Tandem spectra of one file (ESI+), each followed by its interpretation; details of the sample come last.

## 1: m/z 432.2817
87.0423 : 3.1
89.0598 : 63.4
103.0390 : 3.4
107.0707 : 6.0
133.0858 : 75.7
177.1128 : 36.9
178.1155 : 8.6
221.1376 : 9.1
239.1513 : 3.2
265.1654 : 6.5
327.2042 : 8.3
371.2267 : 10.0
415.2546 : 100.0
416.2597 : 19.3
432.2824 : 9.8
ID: [M+NH4]+ of C18H38O10, probably Nonaethylene glycol, OCCOCCOCCOCCOCCOCCOCCOCCOCCO. Elutes at 33 s.
Possible structures for C18H38O10 [M+NH4]+ (probability): Nonaethylene glycol, OCCOCCOCCOCCOCCOCCOCCOCCOCCO: 85%; something else: 15%
Assigned peaks: 89.0598 = C4H9O2+; 107.0707 = C4H11O3+; 133.0858 = C6H13O3+; 177.1128 = C8H17O4+; 221.1376 = C10H21O5+; 371.2267 = C16H35O9+ (C2H7NO lost); 415.2546 = C18H39O10+ (NH3 lost); 432.2824 = precursor

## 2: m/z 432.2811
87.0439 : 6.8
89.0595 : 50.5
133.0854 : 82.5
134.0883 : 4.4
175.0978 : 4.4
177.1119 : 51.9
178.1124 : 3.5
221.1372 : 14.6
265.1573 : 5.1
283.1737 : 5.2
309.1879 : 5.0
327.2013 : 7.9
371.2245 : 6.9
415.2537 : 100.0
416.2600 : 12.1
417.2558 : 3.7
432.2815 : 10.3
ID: [M+NH4]+ of C18H38O10, probably Nonaethylene glycol, OCCOCCOCCOCCOCCOCCOCCOCCOCCO. Elutes at 33 s.
Possible structures for C18H38O10 [M+NH4]+ (probability): Nonaethylene glycol, OCCOCCOCCOCCOCCOCCOCCOCCOCCO: 86%; something else: 14%
Assigned peaks: 87.0439 = C4H7O2+; 89.0595 = C4H9O2+; 133.0854 = C6H13O3+; 177.1119 = C8H17O4+; 221.1372 = C10H21O5+; 283.1737 = C12H27O7+ (C6H15NO3 lost); 327.2013 = C14H31O8+ (C4H11NO2 lost); 371.2245 = C16H35O9+ (C2H7NO lost); 415.2537 = C18H39O10+ (NH3 lost); 432.2815 = precursor

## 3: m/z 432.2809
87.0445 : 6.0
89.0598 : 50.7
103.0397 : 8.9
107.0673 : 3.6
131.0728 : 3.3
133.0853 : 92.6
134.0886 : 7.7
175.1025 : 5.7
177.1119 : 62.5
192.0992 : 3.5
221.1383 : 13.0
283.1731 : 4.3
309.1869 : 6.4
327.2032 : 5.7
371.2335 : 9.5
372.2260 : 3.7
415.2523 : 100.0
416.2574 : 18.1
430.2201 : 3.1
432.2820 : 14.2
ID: [M+NH4]+ of C18H38O10, probably Nonaethylene glycol, OCCOCCOCCOCCOCCOCCOCCOCCOCCO. Elutes at 34 s.
Possible structures for C18H38O10 [M+NH4]+ (probability): Nonaethylene glycol, OCCOCCOCCOCCOCCOCCOCCOCCOCCO: 84%; something else: 16%
Assigned peaks: 87.0445 = C4H7O2+; 89.0598 = C4H9O2+; 103.0397 = C4H7O3+; 133.0853 = C6H13O3+; 177.1119 = C8H17O4+; 221.1383 = C10H21O5+; 283.1731 = C12H27O7+ (C6H15NO3 lost); 415.2523 = C18H39O10+ (NH3 lost); 432.2820 = precursor

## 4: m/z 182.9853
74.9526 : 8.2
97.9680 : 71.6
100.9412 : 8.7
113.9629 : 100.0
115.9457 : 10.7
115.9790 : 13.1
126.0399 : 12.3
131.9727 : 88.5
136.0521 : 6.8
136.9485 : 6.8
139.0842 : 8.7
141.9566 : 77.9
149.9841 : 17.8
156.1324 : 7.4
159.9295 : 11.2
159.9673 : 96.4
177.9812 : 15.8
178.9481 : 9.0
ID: Reads as inorganic or metal-containing ion. Elutes at 39 s.

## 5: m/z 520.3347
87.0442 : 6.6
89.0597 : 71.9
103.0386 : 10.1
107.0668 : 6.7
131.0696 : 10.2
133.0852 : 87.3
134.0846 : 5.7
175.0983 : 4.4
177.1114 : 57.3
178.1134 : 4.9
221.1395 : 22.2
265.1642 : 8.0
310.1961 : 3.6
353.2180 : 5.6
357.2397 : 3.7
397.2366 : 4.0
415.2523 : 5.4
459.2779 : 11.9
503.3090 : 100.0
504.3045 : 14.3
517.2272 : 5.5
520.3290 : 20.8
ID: Ion formula C22H50NO12+; adduct and structure open. Elutes at 39 s.
Assigned peaks: 87.0442 = C4H7O2+; 89.0597 = C4H9O2+; 103.0386 = C4H7O3+; 131.0696 = C6H11O3+; 133.0852 = C6H13O3+; 177.1114 = C8H17O4+; 221.1395 = C13H19NO2+•; 265.1642 = C12H25O6+; 415.2523 = C18H39O10+ (C4H11NO2 lost); 459.2779 = C20H43O11+ (C2H7NO lost); 520.3290 = precursor

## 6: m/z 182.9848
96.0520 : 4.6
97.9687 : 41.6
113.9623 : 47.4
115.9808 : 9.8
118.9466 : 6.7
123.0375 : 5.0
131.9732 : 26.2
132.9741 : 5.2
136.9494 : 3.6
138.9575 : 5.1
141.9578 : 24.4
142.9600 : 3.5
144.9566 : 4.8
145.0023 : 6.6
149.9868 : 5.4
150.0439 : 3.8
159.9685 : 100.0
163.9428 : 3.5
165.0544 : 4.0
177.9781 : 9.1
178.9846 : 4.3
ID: Reads as inorganic or metal-containing ion. Elutes at 42 s.

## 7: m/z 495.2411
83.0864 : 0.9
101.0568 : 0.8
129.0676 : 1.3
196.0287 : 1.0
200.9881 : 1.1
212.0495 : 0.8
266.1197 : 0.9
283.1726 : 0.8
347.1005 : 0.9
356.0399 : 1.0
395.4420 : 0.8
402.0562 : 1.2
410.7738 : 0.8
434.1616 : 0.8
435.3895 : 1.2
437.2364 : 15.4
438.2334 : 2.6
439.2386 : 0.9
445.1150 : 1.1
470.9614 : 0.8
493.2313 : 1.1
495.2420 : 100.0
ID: Best ion formula, uncertain: C20H40NaO12+. This scan alone may not settle the call. Elutes at 42 s.
Assigned peaks: 83.0864 = C6H11+; 200.9881 = C3H5O10+; 495.2420 = precursor

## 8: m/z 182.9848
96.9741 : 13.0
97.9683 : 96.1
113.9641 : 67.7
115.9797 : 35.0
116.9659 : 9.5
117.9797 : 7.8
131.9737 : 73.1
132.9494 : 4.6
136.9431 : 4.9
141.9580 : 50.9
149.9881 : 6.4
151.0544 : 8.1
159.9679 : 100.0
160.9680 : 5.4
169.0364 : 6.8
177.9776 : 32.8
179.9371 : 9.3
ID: Reads as inorganic or metal-containing ion. Elutes at 42 s.

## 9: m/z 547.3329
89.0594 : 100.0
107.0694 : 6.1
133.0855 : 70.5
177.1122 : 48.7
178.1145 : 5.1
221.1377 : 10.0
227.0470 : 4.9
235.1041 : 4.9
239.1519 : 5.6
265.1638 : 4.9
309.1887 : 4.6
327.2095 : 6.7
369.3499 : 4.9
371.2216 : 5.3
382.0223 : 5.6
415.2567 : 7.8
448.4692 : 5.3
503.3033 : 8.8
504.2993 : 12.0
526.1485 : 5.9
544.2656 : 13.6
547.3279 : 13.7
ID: [M+H]+ of C24H50O13, probably dodecaethylene glycol, OCCOCCOCCOCCOCCOCCOCCOCCOCCOCCOCCOCCO. Class: Organooxygen compounds. Elutes at 43 s.
Possible structures for C24H50O13 [M+H]+ (probability): dodecaethylene glycol, OCCOCCOCCOCCOCCOCCOCCOCCOCCOCCOCCOCCO: 83%; OCCOCCOCCOCCOCCOCCCCOCCOCCOCCOCCOCCOO: 5%; something else: 12%
Assigned peaks: 89.0594 = C4H9O2+; 107.0694 = C4H11O3+; 133.0855 = C6H13O3+; 177.1122 = C8H17O4+; 221.1377 = C10H21O5+; 265.1638 = C12H25O6+; 309.1887 = C14H29O7+; 503.3033 = C22H47O12+ (C2H4O lost); 547.3279 = precursor

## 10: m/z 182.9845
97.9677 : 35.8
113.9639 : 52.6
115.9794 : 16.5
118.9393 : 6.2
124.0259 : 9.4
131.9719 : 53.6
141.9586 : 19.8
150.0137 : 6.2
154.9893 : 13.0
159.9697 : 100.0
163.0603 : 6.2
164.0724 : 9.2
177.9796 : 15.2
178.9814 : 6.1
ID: Reads as inorganic or metal-containing ion. Elutes at 43 s.

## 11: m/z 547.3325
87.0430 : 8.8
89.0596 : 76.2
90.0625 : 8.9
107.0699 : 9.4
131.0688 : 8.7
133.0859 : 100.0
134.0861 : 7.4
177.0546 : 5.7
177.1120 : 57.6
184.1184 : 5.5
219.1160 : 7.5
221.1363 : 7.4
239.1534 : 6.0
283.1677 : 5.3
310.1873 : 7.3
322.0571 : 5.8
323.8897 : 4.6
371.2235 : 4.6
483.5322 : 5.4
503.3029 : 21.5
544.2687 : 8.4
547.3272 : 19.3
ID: [M+H]+ of C24H50O13, probably dodecaethylene glycol, OCCOCCOCCOCCOCCOCCOCCOCCOCCOCCOCCOCCO. Elutes at 44 s.
Possible structures for C24H50O13 [M+H]+ (probability): dodecaethylene glycol, OCCOCCOCCOCCOCCOCCOCCOCCOCCOCCOCCOCCO: 83%; OCCOCCOCCOCCOCCOCCCCOCCOCCOCCOCCOCCOO: 3%; something else: 14%
Assigned peaks: 87.0430 = C4H7O2+; 89.0596 = C4H9O2+; 107.0699 = C4H11O3+; 133.0859 = C6H13O3+; 177.0546 = C10H9O3+; 177.1120 = C8H17O4+; 219.1160 = C17H15+; 283.1677 = C19H23O2+; 503.3029 = C22H47O12+ (C2H4O lost); 547.3272 = precursor

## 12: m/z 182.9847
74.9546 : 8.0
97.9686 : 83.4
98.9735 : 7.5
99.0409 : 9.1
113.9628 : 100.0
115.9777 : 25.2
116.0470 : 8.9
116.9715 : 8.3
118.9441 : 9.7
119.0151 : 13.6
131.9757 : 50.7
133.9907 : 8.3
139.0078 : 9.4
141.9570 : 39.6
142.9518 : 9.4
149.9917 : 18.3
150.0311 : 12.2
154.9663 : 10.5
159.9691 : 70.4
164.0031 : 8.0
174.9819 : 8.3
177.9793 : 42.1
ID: Reads as inorganic or metal-containing ion. Elutes at 44 s.

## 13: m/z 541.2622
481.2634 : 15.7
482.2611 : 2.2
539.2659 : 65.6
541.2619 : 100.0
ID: Ion formula C22H46KO12+; adduct and structure open. This ion alone may not settle the call. Elutes at 46 s.

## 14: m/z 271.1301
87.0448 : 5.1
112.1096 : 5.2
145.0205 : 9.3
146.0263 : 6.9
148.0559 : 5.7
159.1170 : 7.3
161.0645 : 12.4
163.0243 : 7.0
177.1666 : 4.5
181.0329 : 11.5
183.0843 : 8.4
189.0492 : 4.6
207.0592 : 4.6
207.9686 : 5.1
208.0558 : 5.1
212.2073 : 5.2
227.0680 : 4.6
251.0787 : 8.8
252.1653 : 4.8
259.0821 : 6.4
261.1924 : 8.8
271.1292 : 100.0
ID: Small ions: 159.1170 C12H15+, 87.0448 C4H7O2+. Elutes at 46 s.

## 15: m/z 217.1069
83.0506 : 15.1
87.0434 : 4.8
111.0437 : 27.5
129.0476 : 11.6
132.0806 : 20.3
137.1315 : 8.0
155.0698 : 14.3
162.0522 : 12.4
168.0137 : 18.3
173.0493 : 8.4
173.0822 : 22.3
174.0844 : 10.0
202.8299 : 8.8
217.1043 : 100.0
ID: Best ion formula, uncertain: C9H14N4NaO+. This scan alone may not settle the call. Elutes at 54 s.

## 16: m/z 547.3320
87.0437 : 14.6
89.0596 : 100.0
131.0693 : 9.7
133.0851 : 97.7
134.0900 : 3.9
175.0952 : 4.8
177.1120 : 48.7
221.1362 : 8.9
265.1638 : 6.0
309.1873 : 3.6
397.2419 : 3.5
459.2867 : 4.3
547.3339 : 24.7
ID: [M+H]+ of C24H50O13; best candidate, uncertain: dodecaethylene glycol, OCCOCCOCCOCCOCCOCCOCCOCCOCCOCCOCCOCCO. Elutes at 56 s.
Possible structures for C24H50O13 [M+H]+ (probability): dodecaethylene glycol, OCCOCCOCCOCCOCCOCCOCCOCCOCCOCCOCCOCCO: 70%; something else: 30%
Assigned peaks: 87.0437 = C4H7O2+; 89.0596 = C4H9O2+; 131.0693 = C6H11O3+; 133.0851 = C6H13O3+; 175.0952 = C8H15O4+; 177.1120 = C8H17O4+; 265.1638 = C12H25O6+; 547.3339 = precursor

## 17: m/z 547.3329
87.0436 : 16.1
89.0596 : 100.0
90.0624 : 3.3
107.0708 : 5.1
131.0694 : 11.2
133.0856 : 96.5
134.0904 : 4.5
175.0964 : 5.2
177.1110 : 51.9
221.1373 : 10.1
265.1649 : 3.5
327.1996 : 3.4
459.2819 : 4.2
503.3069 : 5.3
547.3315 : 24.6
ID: [M+H]+ of C24H50O13; best candidate, uncertain: dodecaethylene glycol, OCCOCCOCCOCCOCCOCCOCCOCCOCCOCCOCCOCCO. Elutes at 57 s.
Possible structures for C24H50O13 [M+H]+ (probability): dodecaethylene glycol, OCCOCCOCCOCCOCCOCCOCCOCCOCCOCCOCCOCCO: 70%; something else: 30%
Assigned peaks: 87.0436 = C4H7O2+; 89.0596 = C4H9O2+; 107.0708 = C4H11O3+; 131.0694 = C6H11O3+; 133.0856 = C6H13O3+; 175.0964 = C8H15O4+; 177.1110 = C8H17O4+; 221.1373 = C10H21O5+; 503.3069 = C22H47O12+ (C2H4O lost); 547.3315 = precursor

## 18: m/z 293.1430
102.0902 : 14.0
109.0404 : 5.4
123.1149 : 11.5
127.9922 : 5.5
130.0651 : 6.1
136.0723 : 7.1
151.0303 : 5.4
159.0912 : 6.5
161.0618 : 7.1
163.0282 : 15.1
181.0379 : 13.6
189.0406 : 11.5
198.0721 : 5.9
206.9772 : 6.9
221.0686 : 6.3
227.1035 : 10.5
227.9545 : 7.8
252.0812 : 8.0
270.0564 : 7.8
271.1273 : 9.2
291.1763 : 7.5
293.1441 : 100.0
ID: Small ions: 159.0912 C10H11N2+, 130.0651 C9H8N+. Elutes at 57 s.

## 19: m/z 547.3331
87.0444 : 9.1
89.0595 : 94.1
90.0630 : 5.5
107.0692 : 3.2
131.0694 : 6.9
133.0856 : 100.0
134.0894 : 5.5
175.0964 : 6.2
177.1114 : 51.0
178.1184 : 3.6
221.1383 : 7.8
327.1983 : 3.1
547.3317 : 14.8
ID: [M+H]+ of C24H50O13, probably dodecaethylene glycol, OCCOCCOCCOCCOCCOCCOCCOCCOCCOCCOCCOCCO. Elutes at 59 s.
Possible structures for C24H50O13 [M+H]+ (probability): dodecaethylene glycol, OCCOCCOCCOCCOCCOCCOCCOCCOCCOCCOCCOCCO: 71%; something else: 29%
Assigned peaks: 87.0444 = C4H7O2+; 89.0595 = C4H9O2+; 131.0694 = C6H11O3+; 133.0856 = C6H13O3+; 175.0964 = C8H15O4+; 177.1114 = C8H17O4+; 221.1383 = C10H21O5+; 547.3317 = precursor

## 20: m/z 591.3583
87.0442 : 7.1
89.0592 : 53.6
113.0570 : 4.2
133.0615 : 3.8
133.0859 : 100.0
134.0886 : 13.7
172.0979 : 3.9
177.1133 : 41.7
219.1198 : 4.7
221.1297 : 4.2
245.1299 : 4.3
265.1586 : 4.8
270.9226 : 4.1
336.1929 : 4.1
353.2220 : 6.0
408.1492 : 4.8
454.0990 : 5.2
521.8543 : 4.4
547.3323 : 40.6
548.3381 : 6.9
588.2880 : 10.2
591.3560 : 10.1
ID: [M+H]+ of C26H54O14, probably HO-PEG13-OH, OCCOCCOCCOCCOCCOCCOCCOCCOCCOCCOCCOCCOCCO. Class: Organooxygen compounds. This scan alone may not settle the call. Elutes at 60 s.
Possible structures for C26H54O14 [M+H]+ (probability): HO-PEG13-OH, OCCOCCOCCOCCOCCOCCOCCOCCOCCOCCOCCOCCOCCO: 79%; something else: 21%
Assigned peaks: 87.0442 = C4H7O2+; 89.0592 = C4H9O2+; 133.0859 = C6H13O3+; 265.1586 = C19H21O+; 547.3323 = C24H51O13+ (C2H4O lost); 591.3560 = precursor

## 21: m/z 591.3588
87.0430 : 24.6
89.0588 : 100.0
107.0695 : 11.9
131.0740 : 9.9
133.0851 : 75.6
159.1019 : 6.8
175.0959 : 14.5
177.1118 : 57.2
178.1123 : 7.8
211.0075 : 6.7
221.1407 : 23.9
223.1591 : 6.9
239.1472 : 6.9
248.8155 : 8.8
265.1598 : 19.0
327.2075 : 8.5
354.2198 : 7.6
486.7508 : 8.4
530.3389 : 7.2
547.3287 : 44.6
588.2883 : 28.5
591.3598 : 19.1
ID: [M+H]+ of C26H54O14, probably HO-PEG13-OH, OCCOCCOCCOCCOCCOCCOCCOCCOCCOCCOCCOCCOCCO. Class: Organooxygen compounds. Elutes at 61 s.
Possible structures for C26H54O14 [M+H]+ (probability): HO-PEG13-OH, OCCOCCOCCOCCOCCOCCOCCOCCOCCOCCOCCOCCOCCO: 86%; something else: 14%
Assigned peaks: 87.0430 = C4H7O2+; 89.0588 = C4H9O2+; 107.0695 = C4H11O3+; 133.0851 = C6H13O3+; 159.1019 = C8H15O3+; 175.0959 = C8H15O4+; 177.1118 = C8H17O4+; 211.0075 = C5H7O9+; 239.1472 = C10H23O6+; 265.1598 = C19H21O+; 547.3287 = C24H51O13+ (C2H4O lost); 591.3598 = precursor

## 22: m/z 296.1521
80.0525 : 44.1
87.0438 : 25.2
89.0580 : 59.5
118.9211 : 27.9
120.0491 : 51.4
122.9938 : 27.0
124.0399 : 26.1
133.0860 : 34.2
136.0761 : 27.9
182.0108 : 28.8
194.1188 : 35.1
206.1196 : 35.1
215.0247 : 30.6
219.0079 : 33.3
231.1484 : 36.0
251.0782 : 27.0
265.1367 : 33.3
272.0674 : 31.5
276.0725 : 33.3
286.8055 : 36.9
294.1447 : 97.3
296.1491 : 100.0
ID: Small ions: 136.0761 C8H10NO+, 133.0860 C6H13O3+, 87.0438 C4H7O2+. Elutes at 62 s.

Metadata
Organism or sample type: Homo sapiens
Instrument: maXis
Method: maXis QTOF LC-MS
Project: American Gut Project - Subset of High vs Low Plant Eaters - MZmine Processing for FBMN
